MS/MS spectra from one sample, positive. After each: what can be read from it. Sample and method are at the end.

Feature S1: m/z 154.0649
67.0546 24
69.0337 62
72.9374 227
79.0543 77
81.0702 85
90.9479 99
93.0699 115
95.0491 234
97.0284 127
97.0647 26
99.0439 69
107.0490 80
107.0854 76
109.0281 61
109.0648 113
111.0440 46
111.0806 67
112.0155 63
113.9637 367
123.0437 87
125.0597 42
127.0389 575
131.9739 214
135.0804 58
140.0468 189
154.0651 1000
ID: Formula: undetermined. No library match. It comes off at 1.9 min.

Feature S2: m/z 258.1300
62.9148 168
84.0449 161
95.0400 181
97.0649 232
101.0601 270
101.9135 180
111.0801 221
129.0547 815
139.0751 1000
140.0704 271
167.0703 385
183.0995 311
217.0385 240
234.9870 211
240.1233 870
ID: Fragments with one fitting formula: 101.0601 C5H9O2+. Formula: undetermined. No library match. It comes off at 1.9 min.

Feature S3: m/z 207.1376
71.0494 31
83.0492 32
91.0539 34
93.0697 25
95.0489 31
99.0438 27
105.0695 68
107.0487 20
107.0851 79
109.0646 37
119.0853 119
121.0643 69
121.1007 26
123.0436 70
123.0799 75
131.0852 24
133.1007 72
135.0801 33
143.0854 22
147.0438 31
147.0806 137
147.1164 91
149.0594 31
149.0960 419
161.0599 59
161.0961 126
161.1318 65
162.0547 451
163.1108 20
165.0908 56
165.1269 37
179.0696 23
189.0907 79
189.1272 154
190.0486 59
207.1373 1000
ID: Composition C13H19O2+; not identified further. It comes off at 2.0 min.
Assigned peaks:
  m/z 71.0494 C4H7O+
  m/z 83.0492 C5H7O+
  m/z 91.0539 C7H7+
  m/z 93.0697 C7H9+
  m/z 95.0489 C6H7O+
  m/z 99.0438 C5H7O2+
  m/z 105.0695 C8H9+
  m/z 107.0487 C7H7O+
  m/z 107.0851 C8H11+
  m/z 109.0646 C7H9O+ (loss of C6H10O)
  m/z 119.0853 C9H11+ (loss of C4H8O2)
  m/z 121.0643 C8H9O+ (loss of C5H10O)
  m/z 123.0436 C7H7O2+ (loss of C6H12)
  m/z 123.0799 C8H11O+ (loss of C5H8O)
  m/z 131.0852 C10H11+ (loss of C3H8O2)
  m/z 133.1007 C10H13+ (loss of C3H6O2)
  m/z 135.0801 C9H11O+ (loss of C4H8O)
  m/z 143.0854 C11H11+ (loss of C2H8O2)
  m/z 147.0806 C10H11O+ (loss of C3H8O)
  m/z 147.1164 C11H15+ (loss of C2H4O2)
  m/z 149.0594 C9H9O2+ (loss of C4H10)
  m/z 149.0960 C10H13O+ (loss of C3H6O)
  m/z 161.0961 C11H13O+ (loss of C2H6O)
  m/z 161.1318 C12H17+ (loss of CH2O2)
  m/z 163.1108 C11H15O+ (loss of C2H4O)
  m/z 165.0908 C10H13O2+ (loss of C3H6)
  m/z 165.1269 C11H17O+ (loss of C2H2O)
  m/z 189.1272 C13H17O+ (loss of H2O)
  m/z 207.1373 C13H19O2+ (precursor)

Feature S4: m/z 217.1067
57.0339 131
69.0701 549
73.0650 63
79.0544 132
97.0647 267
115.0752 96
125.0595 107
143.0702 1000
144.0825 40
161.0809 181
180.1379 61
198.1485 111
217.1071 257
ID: Best ion formula, uncertain: C10H17O5+. It comes off at 2.1 min.
Assigned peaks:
  m/z 57.0339 C3H5O+
  m/z 69.0701 C5H9+
  m/z 73.0650 C4H9O+
  m/z 79.0544 C6H7+
  m/z 97.0647 C6H9O+
  m/z 115.0752 C6H11O2+
  m/z 125.0595 C7H9O2+ (loss of C3H8O3)
  m/z 143.0702 C7H11O3+ (loss of C3H6O2)
  m/z 161.0809 C7H13O4+ (loss of C3H4O)
  m/z 217.1071 C10H17O5+ (precursor)

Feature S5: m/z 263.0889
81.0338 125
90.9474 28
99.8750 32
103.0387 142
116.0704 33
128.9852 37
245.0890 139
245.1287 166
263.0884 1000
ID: Fragments with one fitting formula: 116.0704 C5H10NO2+, 103.0387 C4H7O3+, 81.0338 C5H5O+. Formula: undetermined. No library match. It comes off at 2.0 min.

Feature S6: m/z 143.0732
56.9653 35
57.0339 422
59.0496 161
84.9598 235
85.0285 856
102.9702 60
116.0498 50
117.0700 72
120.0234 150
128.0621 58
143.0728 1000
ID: Fragments with one fitting formula: 116.0498 C8H6N+. Formula: undetermined. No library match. It comes off at 1.9 min.

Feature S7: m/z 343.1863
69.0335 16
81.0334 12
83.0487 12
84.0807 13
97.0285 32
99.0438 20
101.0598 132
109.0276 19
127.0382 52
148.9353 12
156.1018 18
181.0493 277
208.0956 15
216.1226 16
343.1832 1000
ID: Fragments with one fitting formula: 156.1018 C8H14NO2+, 101.0598 C5H9O2+, 99.0438 C5H7O2+, 97.0285 C5H5O2+, 69.0335 C4H5O+. Tentative formulas, best first: C16H27N2O6+ (score 0.14, explains 67%). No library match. It comes off at 2.0 min.

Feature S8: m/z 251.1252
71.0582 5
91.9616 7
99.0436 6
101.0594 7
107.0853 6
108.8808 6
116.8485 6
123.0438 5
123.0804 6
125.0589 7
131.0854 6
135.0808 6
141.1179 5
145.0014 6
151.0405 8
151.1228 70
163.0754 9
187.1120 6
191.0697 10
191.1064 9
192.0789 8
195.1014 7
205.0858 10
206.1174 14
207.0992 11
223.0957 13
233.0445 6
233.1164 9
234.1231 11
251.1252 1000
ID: Fragments with one fitting formula: 123.0804 C8H11O+, 107.0853 C8H11+, 101.0594 C5H9O2+. Formula: undetermined. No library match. It comes off at 2.0 min.

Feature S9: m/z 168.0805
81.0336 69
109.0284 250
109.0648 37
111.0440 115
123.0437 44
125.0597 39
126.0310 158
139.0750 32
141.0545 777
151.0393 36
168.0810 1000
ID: Best ion formula, uncertain: C12H10N+. A better scan would help confirm this. It comes off at 1.9 min.

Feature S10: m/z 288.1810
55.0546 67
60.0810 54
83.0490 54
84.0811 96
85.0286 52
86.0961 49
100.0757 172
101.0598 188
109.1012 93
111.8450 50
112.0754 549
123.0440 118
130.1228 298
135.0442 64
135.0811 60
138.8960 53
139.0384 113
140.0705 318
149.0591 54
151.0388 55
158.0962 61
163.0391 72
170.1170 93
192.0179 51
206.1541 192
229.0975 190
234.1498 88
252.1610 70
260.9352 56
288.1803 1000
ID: Losses from the precursor: 2 H2O to 252.1610, 3 H2O to 234.1498. Fragments with one fitting formula: 140.0705 C7H10NO2+, 130.1228 C7H16NO+, 112.0754 C6H10NO+, 109.1012 C8H13+, 101.0598 C5H9O2+, 100.0757 C5H10NO+, 86.0961 C5H12N+, 85.0286 C4H5O2+, 84.0811 C5H10N+, 83.0490 C5H7O+, 60.0810 C3H10N+, 55.0546 C4H7+. Often a marker: 84.0811 (lysine or pipecolate immonium); isomers are possible. Tentative formulas, best first: C14H26NO5+ (score 0.27, explains 76%). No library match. It comes off at 2.0 min.

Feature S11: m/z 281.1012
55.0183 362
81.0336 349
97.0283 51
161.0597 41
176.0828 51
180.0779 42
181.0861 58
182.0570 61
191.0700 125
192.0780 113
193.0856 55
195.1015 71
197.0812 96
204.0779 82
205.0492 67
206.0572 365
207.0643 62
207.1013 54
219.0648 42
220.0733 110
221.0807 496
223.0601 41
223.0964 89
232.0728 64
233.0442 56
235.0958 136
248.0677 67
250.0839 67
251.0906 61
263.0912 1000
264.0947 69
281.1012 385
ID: Composition C14H17O6+; not identified further. A better scan would help confirm this. It comes off at 2.0 min.
Assigned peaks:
  m/z 55.0183 C3H3O+
  m/z 81.0336 C5H5O+
  m/z 97.0283 C5H5O2+
  m/z 161.0597 C10H9O2+
  m/z 181.0861 C10H13O3+
  m/z 191.0700 C11H11O3+ (loss of C3H6O3)
  m/z 192.0780 C11H12O3+•
  m/z 193.0856 C11H13O3+ (loss of C3H4O3)
  m/z 195.1015 C11H15O3+ (loss of C3H2O3)
  m/z 197.0812 C10H13O4+ (loss of C4H4O2)
  m/z 205.0492 C11H9O4+ (loss of C3H8O2)
  m/z 206.0572 C11H10O4+•
  m/z 207.0643 C11H11O4+ (loss of C3H6O2)
  m/z 207.1013 C12H15O3+ (loss of C2H2O3)
  m/z 219.0648 C12H11O4+ (loss of C2H6O2)
  m/z 220.0733 C12H12O4+•
  m/z 221.0807 C12H13O4+ (loss of C2H4O2)
  m/z 223.0601 C11H11O5+ (loss of C3H6O)
  m/z 223.0964 C12H15O4+ (loss of C2H2O2)
  m/z 233.0442 C12H9O5+ (loss of C2H8O)
  m/z 235.0958 C13H15O4+ (loss of CH2O2)
  m/z 251.0906 C13H15O5+ (loss of CH2O)
  m/z 263.0912 C14H15O5+ (loss of H2O)
  m/z 281.1012 C14H17O6+ (precursor)

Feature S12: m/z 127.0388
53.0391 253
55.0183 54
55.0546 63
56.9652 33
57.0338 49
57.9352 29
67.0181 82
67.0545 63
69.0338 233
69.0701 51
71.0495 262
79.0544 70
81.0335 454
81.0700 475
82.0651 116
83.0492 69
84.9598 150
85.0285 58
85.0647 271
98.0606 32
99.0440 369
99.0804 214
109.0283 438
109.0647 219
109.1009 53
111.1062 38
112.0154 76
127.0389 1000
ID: Composition C6H7O3+; not identified further. It comes off at 1.9 min.
Assigned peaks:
  m/z 53.0391 C4H5+ (loss of C2H2O3)
  m/z 55.0183 C3H3O+ (loss of C3H4O2)
  m/z 55.0546 C4H7+ (loss of C2O3)
  m/z 57.0338 C3H5O+ (loss of C3H2O2)
  m/z 67.0181 C4H3O+ (loss of C2H4O2)
  m/z 69.0338 C4H5O+ (loss of C2H2O2)
  m/z 71.0495 C4H7O+ (loss of C2O2)
  m/z 81.0335 C5H5O+ (loss of CH2O2)
  m/z 83.0492 C5H7O+ (loss of CO2)
  m/z 85.0285 C4H5O2+ (loss of C2H2O)
  m/z 99.0440 C5H7O2+ (loss of CO)
  m/z 109.0283 C6H5O2+ (loss of H2O)
  m/z 112.0154 C5H4O3+•
  m/z 127.0389 C6H7O3+ (precursor)

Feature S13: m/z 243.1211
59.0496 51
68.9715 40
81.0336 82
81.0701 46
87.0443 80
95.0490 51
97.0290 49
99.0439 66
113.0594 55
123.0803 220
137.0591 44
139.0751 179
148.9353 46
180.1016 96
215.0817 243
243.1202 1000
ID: Fragments with one fitting formula: 123.0803 C8H11O+, 113.0594 C6H9O2+, 99.0439 C5H7O2+, 95.0490 C6H7O+, 87.0443 C4H7O2+, 81.0701 C6H9+, 81.0336 C5H5O+, 59.0496 C3H7O+. Formula: undetermined. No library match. It comes off at 1.9 min.

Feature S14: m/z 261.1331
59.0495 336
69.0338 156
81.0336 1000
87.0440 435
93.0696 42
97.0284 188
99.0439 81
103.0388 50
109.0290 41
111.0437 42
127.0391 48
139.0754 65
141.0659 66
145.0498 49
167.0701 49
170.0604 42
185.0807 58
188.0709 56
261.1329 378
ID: C12H21O6+; most likely C12H20O6 as [M+H]+. No structure assigned. It comes off at 1.9 min.
Assigned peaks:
  m/z 59.0495 C3H7O+
  m/z 69.0338 C4H5O+
  m/z 81.0336 C5H5O+
  m/z 87.0440 C4H7O2+
  m/z 93.0696 C7H9+
  m/z 97.0284 C5H5O2+
  m/z 99.0439 C5H7O2+
  m/z 103.0388 C4H7O3+
  m/z 109.0290 C6H5O2+
  m/z 111.0437 C6H7O2+
  m/z 127.0391 C6H7O3+
  m/z 139.0754 C8H11O2+
  m/z 145.0498 C6H9O4+
  m/z 167.0701 C9H11O3+ (loss of C3H10O3)
  m/z 185.0807 C9H13O4+ (loss of C3H8O2)
  m/z 261.1329 C12H21O6+ (precursor)

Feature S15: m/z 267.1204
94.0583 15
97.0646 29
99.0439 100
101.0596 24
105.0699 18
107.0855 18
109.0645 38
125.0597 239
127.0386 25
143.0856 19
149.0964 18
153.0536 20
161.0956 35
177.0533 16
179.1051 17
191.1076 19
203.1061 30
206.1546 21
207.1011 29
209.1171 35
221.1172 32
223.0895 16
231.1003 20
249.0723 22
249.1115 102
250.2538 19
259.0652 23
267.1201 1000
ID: Best ion formula, uncertain: C12H20NaO5+. The call may need more than this one scan. It comes off at 2.1 min.
Assigned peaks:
  m/z 97.0646 C6H9O+
  m/z 99.0439 C5H7O2+
  m/z 101.0596 C5H9O2+
  m/z 105.0699 C8H9+
  m/z 107.0855 C8H11+
  m/z 109.0645 C7H9O+
  m/z 125.0597 C7H9O2+
  m/z 127.0386 C6H7O3+
  m/z 143.0856 C11H11+
  m/z 149.0964 C10H13O+
  m/z 153.0536 C8H9O3+
  m/z 161.0956 C11H13O+
  m/z 179.1051 C9H16NaO2+ (loss of C3H4O3)
  m/z 207.1011 C12H15O3+ (loss of H5NaO2)
  m/z 209.1171 C12H17O3+ (loss of H3NaO2)
  m/z 267.1201 C12H20NaO5+ (precursor)

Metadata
Organism: Homo sapiens
Mass spectrometer: Q Exactive
Study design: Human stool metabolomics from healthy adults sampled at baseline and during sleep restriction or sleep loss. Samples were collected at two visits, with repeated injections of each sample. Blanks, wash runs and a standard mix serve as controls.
Treatment: sleep restriction/sleep loss
Material: stool
Method: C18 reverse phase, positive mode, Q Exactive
Extract: ethanol-water (9:1)
Time: visit 2
Study: ONR Primary - Stool
